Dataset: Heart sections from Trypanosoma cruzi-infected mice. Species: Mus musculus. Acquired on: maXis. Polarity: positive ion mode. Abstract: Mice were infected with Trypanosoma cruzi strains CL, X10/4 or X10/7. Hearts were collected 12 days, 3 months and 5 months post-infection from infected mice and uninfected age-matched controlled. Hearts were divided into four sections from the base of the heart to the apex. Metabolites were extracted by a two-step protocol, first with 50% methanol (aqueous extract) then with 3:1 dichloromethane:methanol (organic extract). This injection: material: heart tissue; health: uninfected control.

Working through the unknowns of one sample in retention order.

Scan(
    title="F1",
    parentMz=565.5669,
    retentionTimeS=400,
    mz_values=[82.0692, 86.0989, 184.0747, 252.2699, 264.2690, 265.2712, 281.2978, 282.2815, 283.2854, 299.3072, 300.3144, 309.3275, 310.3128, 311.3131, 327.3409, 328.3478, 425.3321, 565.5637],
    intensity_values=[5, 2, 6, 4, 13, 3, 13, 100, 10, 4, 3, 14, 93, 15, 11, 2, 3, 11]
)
Likely N-[2-(hexadecanoylamino)ethyl]octadecanamide, CCCCCCCCCCCCCCCCCC(=O)NCCNC(=O)CCCCCCCCCCCCCCC or a close isomer (C36H72N2O2, [M+H]+). (p = 0.72).
Possible structures for C36H72N2O2 [M+H]+ (probability): N-[2-(hexadecanoylamino)ethyl]octadecanamide, CCCCCCCCCCCCCCCCCC(=O)NCCNC(=O)CCCCCCCCCCCCCCC (0.72); other (0.28)
Annotated peaks: 252.2699 = C17H34N+; 264.2690 = C18H34N+; 282.2815 = C18H36NO+; 299.3072 = C18H39N2O+; 309.3275 = C20H41N2+; 310.3128 = C20H40NO+; 565.5637 = C36H73N2O2+ (precursor)

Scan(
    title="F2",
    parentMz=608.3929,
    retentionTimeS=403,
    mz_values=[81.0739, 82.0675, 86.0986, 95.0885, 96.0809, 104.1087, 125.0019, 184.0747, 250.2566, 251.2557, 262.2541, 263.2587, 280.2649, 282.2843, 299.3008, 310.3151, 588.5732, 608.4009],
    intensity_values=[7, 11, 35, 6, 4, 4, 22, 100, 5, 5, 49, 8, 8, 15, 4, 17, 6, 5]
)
A weak lead: PC 22:1;O, C30H58NO9P, [M+H]+. A better scan would help confirm this. (p = 0.74).
Annotated peaks: 262.2541 = C18H32N+; 280.2649 = C18H34NO+

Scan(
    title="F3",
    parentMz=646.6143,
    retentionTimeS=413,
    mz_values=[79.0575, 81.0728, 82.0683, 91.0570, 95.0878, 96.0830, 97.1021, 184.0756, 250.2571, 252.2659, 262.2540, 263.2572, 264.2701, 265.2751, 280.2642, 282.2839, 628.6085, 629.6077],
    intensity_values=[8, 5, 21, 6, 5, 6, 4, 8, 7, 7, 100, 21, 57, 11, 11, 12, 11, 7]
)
C42H80NO3+; most likely C42H79NO3 as [M+H]+. No structure assigned. A better scan would help confirm this. (p = 0.92).
Annotated peaks: 97.1021 = C7H13+; 262.2540 = C18H32N+; 264.2701 = C18H34N+; 280.2642 = C18H34NO+

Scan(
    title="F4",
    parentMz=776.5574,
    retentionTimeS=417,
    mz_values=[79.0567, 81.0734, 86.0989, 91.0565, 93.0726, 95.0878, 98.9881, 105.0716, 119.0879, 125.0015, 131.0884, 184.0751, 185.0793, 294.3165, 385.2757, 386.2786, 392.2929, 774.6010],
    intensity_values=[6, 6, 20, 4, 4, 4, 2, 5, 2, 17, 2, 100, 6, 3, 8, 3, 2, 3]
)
Ion formula C45H79NO7P+; adduct and structure open. A better scan would help confirm this. (p = 0.96).
Annotated peaks: 385.2757 = C25H37O3+

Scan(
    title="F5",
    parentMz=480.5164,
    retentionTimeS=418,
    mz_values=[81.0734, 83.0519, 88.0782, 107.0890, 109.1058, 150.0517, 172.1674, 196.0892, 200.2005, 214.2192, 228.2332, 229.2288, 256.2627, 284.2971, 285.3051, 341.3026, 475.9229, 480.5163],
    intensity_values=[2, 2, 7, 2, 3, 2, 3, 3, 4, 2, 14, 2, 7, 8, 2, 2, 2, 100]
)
Ion formula C32H66NO+; adduct and structure open. A better scan would help confirm this.

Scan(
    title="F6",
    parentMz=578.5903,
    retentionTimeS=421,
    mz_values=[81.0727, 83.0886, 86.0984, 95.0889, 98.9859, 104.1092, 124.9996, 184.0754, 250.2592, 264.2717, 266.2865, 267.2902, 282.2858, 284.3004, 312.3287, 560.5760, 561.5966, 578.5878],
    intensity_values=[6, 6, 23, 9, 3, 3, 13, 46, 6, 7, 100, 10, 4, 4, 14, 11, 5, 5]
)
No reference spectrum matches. Formula candidates: C38H76NO2+ 0.83. Assuming C38H76NO2+: peaks explained: 560.5760 C38H74NO+, 312.3287 C20H42NO+, 266.2865 C18H36N+.

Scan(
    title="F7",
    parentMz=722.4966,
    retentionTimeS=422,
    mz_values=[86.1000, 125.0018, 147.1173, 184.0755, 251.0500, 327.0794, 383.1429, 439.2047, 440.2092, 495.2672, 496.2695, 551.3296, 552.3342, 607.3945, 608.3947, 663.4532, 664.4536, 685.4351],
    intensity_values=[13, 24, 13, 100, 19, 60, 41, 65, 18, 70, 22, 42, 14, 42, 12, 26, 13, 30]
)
Likely the lipid PC 29:1;O2 (C37H72NO10P, [M+H]+).

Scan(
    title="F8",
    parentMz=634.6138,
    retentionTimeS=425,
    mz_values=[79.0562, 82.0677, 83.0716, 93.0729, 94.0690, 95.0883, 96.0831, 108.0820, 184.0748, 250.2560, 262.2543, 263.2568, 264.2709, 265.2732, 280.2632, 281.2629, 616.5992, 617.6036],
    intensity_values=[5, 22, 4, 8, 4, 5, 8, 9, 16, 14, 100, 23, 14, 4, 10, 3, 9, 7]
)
A weak lead: Cer 41:2;O2, C41H79NO3, [M+H]+. A better scan would help confirm this. (p = 0.59).
Annotated peaks: 108.0820 = C7H10N+; 262.2543 = C18H32N+; 280.2632 = C18H34NO+; 616.5992 = C41H78NO2+ (loss of H2O)
